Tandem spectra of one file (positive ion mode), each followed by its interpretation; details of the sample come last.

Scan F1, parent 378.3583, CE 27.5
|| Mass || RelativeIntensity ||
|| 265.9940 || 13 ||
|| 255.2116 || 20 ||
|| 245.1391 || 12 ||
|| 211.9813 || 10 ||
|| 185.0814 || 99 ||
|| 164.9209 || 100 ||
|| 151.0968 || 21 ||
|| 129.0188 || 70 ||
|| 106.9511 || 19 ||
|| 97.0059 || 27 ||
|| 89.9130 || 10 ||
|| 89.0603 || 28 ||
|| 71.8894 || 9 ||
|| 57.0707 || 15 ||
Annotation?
Best ion formula, uncertain: C21H48NO4+. The spectrum may be mixed. RT = 3.0 min

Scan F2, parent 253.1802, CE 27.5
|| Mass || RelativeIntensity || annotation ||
|| 253.1802 || 8 || C15H25O3+ (precursor) ||
|| 197.1177 || 100 || C11H17O3+ loss of C4H8 ||
|| 179.1070 || 13 || C11H15O2+ loss of C4H10O ||
|| 151.1122 || 7 || C10H15O+ ||
|| 141.0550 || 33 || C7H9O3+ ||
|| 135.1171 || 4 || C10H15+ ||
|| 119.0860 || 8 || C9H11+ ||
|| 98.9848 || 19 ||  ||
|| 97.0079 || 6 ||  ||
|| 95.0862 || 6 || C7H11+ ||
|| 57.0708 || 23 || C4H9+ ||
Identity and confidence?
Ion C15H25O3+, likely [M+H]+ of C15H24O3; structure open. Estimated probability 0.89. RT = 1.4 min.
Possible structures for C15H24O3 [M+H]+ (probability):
9% 5,7-ditert-butyl-8-oxabicyclo[3.2.1]octane-3,6-dione, CC(C)(C)C1C(=O)C2(C(C)(C)C)CC(=O)CC1O2
4% CC(C)(C)CC(=O)C=CC=CC(=O)OC(C)(C)C (in silico)
87% not listed

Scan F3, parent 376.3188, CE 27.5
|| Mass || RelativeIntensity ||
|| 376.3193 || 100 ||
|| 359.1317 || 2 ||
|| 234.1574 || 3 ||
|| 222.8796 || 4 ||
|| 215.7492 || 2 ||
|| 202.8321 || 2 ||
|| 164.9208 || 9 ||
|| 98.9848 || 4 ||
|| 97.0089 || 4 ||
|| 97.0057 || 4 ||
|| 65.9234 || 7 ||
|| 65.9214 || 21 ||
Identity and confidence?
Ion formula C22H43NNaO2+; adduct and structure open. Another ion of the same compound would help confirm this. RT = 4.2 min

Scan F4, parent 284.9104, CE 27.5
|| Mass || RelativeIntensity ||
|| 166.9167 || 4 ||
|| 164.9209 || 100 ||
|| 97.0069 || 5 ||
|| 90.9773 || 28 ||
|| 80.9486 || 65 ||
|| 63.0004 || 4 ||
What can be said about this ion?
Likely inorganic or metal-containing ion. Estimated probability 0.80. The spectrum may be mixed. RT = 3.9 min

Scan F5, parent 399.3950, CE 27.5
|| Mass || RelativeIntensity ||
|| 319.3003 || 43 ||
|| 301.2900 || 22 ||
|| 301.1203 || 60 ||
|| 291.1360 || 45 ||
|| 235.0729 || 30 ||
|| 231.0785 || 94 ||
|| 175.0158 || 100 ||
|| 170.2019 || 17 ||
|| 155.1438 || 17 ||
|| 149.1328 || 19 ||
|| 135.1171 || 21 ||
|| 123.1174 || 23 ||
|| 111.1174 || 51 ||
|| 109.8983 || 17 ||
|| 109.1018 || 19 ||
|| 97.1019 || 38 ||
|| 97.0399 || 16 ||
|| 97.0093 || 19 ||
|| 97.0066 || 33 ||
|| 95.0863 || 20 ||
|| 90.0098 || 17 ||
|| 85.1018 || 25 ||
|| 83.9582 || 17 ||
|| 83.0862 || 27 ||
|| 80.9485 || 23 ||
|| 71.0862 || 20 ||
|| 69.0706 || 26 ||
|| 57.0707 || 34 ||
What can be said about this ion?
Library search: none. Formula: undetermined. Fragments with one fitting formula: 155.1438 C10H19O+, 149.1328 C11H17+, 135.1171 C10H15+, 123.1174 C9H15+, 111.1174 C8H15+, 109.1018 C8H13+, 97.1019 C7H13+, 97.0399 C4H5N2O+, 85.1018 C6H13+, 83.0862 C6H11+, 71.0862 C5H11+. RT = 4.2 min

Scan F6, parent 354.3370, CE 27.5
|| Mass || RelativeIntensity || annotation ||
|| 319.3000 || 24 || C22H39O+ loss of H2O + NH3 ||
|| 301.2899 || 9 || C22H37+ loss of 2 H2O + NH3 ||
|| 175.1485 || 18 || C13H19+ ||
|| 161.1328 || 12 || C12H17+ ||
|| 158.9644 || 34 ||  ||
|| 149.1328 || 10 || C11H17+ ||
|| 147.1173 || 12 || C11H15+ ||
|| 135.1172 || 11 || C10H15+ ||
|| 125.1328 || 10 || C9H17+ ||
|| 123.1174 || 12 || C9H15+ ||
|| 111.1172 || 22 || C8H15+ ||
|| 109.1016 || 19 || C8H13+ ||
|| 103.0759 || 100 || C5H11O2+ ||
|| 97.1018 || 54 || C7H13+ ||
|| 97.0077 || 19 ||  ||
|| 95.0862 || 27 || C7H11+ ||
|| 91.0581 || 12 ||  ||
|| 90.9773 || 75 ||  ||
|| 88.1127 || 13 ||  ||
|| 87.0448 || 16 || C4H7O2+ ||
|| 83.0862 || 45 || C6H11+ ||
|| 82.9457 || 63 ||  ||
|| 81.0705 || 24 || C6H9+ ||
|| 80.9486 || 21 ||  ||
|| 71.0864 || 16 || C5H11+ ||
|| 69.0706 || 29 || C5H9+ ||
|| 59.0500 || 21 || C3H7O+ ||
|| 57.0707 || 26 || C4H9+ ||
Best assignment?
Best ion formula, uncertain: C22H44NO2+. Estimated probability 0.65. RT = 4.3 min

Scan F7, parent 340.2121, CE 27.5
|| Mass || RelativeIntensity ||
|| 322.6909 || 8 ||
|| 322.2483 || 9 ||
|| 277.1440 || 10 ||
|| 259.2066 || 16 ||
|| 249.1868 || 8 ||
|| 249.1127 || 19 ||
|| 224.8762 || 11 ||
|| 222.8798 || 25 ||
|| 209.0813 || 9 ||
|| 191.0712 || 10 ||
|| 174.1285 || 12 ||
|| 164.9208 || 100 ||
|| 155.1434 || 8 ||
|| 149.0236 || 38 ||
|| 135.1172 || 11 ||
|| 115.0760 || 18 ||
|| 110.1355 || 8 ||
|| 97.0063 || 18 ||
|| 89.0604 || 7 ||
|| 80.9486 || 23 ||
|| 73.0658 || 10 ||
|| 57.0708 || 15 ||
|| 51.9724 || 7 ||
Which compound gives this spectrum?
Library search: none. Formula: undetermined. Fragments with one fitting formula: 174.1285 C12H16N+, 155.1434 C10H19O+, 135.1172 C10H15+, 115.0760 C6H11O2+, 89.0604 C4H9O2+. RT = 1.0 min

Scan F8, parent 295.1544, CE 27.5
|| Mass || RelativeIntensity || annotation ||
|| 295.1521 || 27 || C16H23O5+ (precursor) ||
|| 277.2169 || 19 ||  ||
|| 249.1125 || 46 || C14H17O4+ loss of C2H6O ||
|| 221.1176 || 36 || C13H17O3+ loss of C3H6O2 ||
|| 221.0813 || 19 || C12H13O4+ loss of C4H10O ||
|| 209.0809 || 24 || C11H13O4+ loss of C5H10O ||
|| 207.1019 || 36 || C12H15O3+ loss of C4H8O2 ||
|| 191.0708 || 12 || C11H11O3+ ||
|| 189.0915 || 89 || C12H13O2+ ||
|| 179.1072 || 15 || C11H15O2+ ||
|| 177.1638 || 15 || C13H21+ ||
|| 175.0754 || 12 || C11H11O2+ ||
|| 172.1410 || 13 ||  ||
|| 164.9210 || 26 ||  ||
|| 161.0962 || 11 || C11H13O+ ||
|| 160.0972 || 16 ||  ||
|| 158.0534 || 12 ||  ||
|| 149.0237 || 100 || C8H5O3+ ||
|| 133.1015 || 13 || C10H13+ ||
|| 121.1018 || 14 || C9H13+ ||
|| 107.0861 || 11 || C8H11+ ||
|| 97.0064 || 28 ||  ||
|| 90.9773 || 23 ||  ||
|| 81.0706 || 12 || C6H9+ ||
|| 80.9486 || 21 ||  ||
|| 69.0704 || 11 || C5H9+ ||
|| 59.0500 || 12 || C3H7O+ ||
|| 57.0707 || 54 || C4H9+ ||
What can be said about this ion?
Best ion formula, uncertain: C16H23O5+. This spectrum alone may not be enough to confirm it. Estimated probability 0.75. The spectrum may be mixed. RT = 1.1 min

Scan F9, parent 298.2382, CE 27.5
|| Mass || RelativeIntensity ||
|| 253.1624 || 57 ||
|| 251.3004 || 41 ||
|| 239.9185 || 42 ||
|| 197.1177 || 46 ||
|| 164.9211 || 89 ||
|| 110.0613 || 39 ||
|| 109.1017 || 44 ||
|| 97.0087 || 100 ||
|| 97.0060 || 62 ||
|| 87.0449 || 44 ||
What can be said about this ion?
Best ion formula, uncertain: C17H32NO3+. A better scan would help confirm this. RT = 1.4 min

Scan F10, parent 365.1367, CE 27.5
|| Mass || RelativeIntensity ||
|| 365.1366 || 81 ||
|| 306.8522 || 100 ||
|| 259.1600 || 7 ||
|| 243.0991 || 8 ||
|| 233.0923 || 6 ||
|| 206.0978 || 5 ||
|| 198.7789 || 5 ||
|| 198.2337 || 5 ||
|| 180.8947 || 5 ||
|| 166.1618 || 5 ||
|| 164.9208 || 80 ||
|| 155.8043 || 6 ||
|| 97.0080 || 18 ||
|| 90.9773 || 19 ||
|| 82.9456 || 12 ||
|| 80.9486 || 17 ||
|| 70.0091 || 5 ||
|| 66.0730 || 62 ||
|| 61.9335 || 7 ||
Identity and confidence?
Ion formula C20H22NaO5+; adduct and structure open. Another ion of the same compound would help confirm this. Some main peaks are unassigned, so the spectrum may be mixed. The spectrum may be mixed. RT = 1.6 min

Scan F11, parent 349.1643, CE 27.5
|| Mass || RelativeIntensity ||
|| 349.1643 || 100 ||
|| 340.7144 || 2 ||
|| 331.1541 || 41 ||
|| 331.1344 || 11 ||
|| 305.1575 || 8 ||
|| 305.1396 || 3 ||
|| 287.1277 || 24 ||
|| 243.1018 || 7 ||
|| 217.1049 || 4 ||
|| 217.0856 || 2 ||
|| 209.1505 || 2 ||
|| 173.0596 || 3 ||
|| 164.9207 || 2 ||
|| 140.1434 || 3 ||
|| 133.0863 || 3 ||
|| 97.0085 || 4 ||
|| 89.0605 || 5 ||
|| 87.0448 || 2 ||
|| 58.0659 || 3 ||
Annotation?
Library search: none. Formula: undetermined. Losses from the precursor: H2O to 331.1541. Fragments with one fitting formula: 140.1434 C9H18N+, 133.0863 C6H13O3+. The spectrum may be mixed. RT = 0.8 min

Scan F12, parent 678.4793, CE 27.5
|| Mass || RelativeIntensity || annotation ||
|| 632.3253 || 8 ||  ||
|| 627.7289 || 8 ||  ||
|| 502.9309 || 8 ||  ||
|| 494.9051 || 8 ||  ||
|| 417.4385 || 8 ||  ||
|| 316.8004 || 7 ||  ||
|| 291.2326 || 42 || C19H31O2+ ||
|| 288.9238 || 9 ||  ||
|| 270.2559 || 8 ||  ||
|| 247.2062 || 29 || C17H27O+ ||
|| 202.1061 || 7 ||  ||
|| 177.1127 || 23 || C8H17O4+ ||
|| 165.0915 || 12 || C10H13O2+ ||
|| 149.1177 || 17 || C7H17O3+ ||
|| 149.0963 || 10 || C10H13O+ ||
|| 147.0806 || 17 || C10H11O+ ||
|| 141.8214 || 8 ||  ||
|| 133.0862 || 97 || C6H13O3+ ||
|| 121.0651 || 20 || C8H9O+ ||
|| 121.0304 || 7 ||  ||
|| 107.0704 || 9 || C4H11O3+ ||
|| 97.0074 || 40 ||  ||
|| 89.0604 || 100 || C4H9O2+ ||
|| 87.0447 || 32 || C4H7O2+ ||
|| 85.1018 || 26 || C6H13+ ||
|| 84.8677 || 7 ||  ||
|| 71.0864 || 43 || C5H11+ ||
|| 57.0708 || 24 || C4H9+ ||
Which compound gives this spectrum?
Tentatively CC(C)CCCCCCc1ccc(OCCOCCOCCOCCOCCOCCOCCOCCOCCOCCO)cc1 or a related isomer (C35H64O11, [M+NH4]+). Estimated probability 0.52. RT = 2.3 min.
Possible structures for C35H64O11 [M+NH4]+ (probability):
29% CCCCCCCCCc1ccc(OCCOCCOCCOCCOCCOCCOCCOCCOCCOCCO)cc1
14% CCCCCCC(C)(C)c1ccc(OCCOCCOCCOCCOCCOCCOCCOCCOCCOCCO)cc1
6% CC(C)C(C)CC(C)(C)c1ccc(OCCOCCOCCOCCOCCOCCOCCOCCOCCOCCO)cc1
3% CC(C)CCCCCCc1ccc(OCCOCCOCCOCCOCCOCCOCCOCCOCCOCCO)cc1
48% not listed

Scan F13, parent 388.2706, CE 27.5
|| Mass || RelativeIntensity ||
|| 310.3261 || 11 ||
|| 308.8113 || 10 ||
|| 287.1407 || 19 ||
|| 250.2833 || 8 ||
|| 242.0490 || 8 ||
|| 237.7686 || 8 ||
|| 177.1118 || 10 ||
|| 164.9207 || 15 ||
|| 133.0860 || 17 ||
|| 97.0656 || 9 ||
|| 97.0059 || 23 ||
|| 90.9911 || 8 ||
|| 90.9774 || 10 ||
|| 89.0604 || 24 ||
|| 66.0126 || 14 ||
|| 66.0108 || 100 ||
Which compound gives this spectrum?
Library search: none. Formula: undetermined. Fragments with one fitting formula: 133.0860 C6H13O3+, 89.0604 C4H9O2+. Possible markers: 133.0860 (polyethylene glycol unit), 89.0604 (polyethylene glycol unit). RT = 3.0 min

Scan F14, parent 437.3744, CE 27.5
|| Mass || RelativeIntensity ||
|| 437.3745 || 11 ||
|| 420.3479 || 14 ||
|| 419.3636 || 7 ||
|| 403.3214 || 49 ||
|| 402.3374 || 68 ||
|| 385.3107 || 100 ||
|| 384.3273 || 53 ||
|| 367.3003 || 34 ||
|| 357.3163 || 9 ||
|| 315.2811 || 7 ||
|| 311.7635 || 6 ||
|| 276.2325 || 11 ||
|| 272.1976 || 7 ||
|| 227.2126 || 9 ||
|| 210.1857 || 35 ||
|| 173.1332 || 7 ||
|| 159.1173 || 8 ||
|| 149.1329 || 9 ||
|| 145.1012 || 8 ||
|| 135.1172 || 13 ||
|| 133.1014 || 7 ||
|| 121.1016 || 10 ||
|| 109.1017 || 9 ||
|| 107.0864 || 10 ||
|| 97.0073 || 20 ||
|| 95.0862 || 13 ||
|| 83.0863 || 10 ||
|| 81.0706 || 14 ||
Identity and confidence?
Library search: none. Formula: undetermined. Losses from the precursor: NH3 to 420.3479, H2O + NH3 to 402.3374. Fragments with one fitting formula: 173.1332 C13H17+, 159.1173 C12H15+, 149.1329 C11H17+, 145.1012 C11H13+, 135.1172 C10H15+, 133.1014 C10H13+, 121.1016 C9H13+, 109.1017 C8H13+, 95.0862 C7H11+. RT = 1.1 min

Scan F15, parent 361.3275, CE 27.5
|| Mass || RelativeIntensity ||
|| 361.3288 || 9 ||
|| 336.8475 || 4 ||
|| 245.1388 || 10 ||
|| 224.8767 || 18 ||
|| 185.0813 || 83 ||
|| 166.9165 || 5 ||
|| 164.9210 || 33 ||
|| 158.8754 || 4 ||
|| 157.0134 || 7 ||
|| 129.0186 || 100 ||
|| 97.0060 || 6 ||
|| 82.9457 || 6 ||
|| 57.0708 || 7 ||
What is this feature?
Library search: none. Formula: undetermined. Fragments with one fitting formula: 157.0134 C6H5O5+, 129.0186 C5H5O4+. RT = 7.0 min

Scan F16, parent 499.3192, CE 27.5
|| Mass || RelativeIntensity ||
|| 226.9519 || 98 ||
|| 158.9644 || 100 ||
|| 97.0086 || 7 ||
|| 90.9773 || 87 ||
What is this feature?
Ion formula C29H48KO4+; adduct and structure open. Another ion of the same compound would help confirm this. Some main peaks are unassigned, so the spectrum may be mixed. The spectrum may be mixed. RT = 8.3 min

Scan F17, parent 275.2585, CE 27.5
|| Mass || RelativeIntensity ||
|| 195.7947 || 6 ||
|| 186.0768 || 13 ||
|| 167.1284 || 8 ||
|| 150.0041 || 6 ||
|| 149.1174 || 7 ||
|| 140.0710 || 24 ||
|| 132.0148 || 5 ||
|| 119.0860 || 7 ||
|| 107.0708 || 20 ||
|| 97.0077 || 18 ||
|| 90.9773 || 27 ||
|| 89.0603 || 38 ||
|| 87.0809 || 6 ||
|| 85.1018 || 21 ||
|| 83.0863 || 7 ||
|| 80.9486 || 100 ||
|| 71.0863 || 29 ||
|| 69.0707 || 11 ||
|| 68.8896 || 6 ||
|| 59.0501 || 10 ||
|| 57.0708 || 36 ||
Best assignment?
Ion formula C16H35O3+; adduct and structure open. RT = 3.9 min

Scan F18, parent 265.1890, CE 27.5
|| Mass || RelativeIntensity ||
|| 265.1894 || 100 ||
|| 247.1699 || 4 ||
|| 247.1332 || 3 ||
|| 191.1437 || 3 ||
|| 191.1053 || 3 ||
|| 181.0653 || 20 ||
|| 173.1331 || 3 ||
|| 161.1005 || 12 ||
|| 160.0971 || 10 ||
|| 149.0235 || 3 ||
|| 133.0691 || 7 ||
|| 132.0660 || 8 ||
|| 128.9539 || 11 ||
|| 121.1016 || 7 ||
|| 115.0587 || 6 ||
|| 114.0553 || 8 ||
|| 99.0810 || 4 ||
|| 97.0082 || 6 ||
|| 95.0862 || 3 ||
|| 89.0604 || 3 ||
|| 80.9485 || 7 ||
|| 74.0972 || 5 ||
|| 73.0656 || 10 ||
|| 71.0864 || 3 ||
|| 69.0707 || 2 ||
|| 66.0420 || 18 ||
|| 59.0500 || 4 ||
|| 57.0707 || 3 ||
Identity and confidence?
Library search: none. Formula: undetermined. Fragments with one fitting formula: 160.0971 C7H14NO3+, 132.0660 C5H10NO3+, 114.0553 C5H8NO2+, 99.0810 C6H11O+, 95.0862 C7H11+, 89.0604 C4H9O2+. RT = 1.0 min

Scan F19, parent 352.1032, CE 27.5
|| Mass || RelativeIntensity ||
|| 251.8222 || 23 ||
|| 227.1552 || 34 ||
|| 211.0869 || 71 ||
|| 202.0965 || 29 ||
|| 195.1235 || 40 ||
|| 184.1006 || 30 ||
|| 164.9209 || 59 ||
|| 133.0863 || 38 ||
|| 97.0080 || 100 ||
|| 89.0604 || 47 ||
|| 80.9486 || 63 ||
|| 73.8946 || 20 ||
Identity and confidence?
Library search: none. Formula: undetermined. Fragments with one fitting formula: 133.0863 C6H13O3+, 89.0604 C4H9O2+. Possible markers: 133.0863 (polyethylene glycol unit), 89.0604 (polyethylene glycol unit). RT = 1.7 min

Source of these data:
Mass spectrometer: Thermo Q Exactive Orbitrap
Sample: run type: blank; method: ACN phase; reversed phase C18; positive mode
Project: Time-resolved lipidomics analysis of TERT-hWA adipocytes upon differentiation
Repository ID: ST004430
